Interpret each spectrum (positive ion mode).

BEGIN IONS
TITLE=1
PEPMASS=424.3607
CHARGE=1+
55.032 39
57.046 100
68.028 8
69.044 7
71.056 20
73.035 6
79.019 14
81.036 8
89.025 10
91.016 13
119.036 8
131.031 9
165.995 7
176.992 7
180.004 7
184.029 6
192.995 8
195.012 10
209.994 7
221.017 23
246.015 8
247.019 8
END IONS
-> Ion formula C22H50NO6+; adduct and structure open. This scan alone may not settle the call. Some main peaks are unassigned, so the spectrum may be mixed. tR 155 s.

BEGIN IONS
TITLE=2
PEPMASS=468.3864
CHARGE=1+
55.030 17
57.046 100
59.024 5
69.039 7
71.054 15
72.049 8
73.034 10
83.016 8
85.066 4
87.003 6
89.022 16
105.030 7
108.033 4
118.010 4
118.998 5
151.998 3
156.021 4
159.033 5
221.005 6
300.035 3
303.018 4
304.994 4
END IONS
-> Ion formula C24H54NO7+; adduct and structure open. This scan alone may not settle the call. Some main peaks are unassigned, so the spectrum may be mixed. tR 154 s.

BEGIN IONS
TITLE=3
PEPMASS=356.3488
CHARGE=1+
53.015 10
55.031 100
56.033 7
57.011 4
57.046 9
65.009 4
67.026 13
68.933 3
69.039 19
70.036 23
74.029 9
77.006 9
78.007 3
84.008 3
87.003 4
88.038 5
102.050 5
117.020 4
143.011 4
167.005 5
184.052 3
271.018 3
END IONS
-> Ion formula probably C22H46NO2+. This scan alone may not settle the call. Some main peaks are unassigned, so the spectrum may be mixed. tR 155 s.

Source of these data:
Organism: Antarctic bacteria
Instrument: Agilent QTOF
Medium: CGA
Study: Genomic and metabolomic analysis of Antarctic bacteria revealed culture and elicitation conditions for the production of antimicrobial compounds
Tags: Metabolome, Antarctic, Bacteria
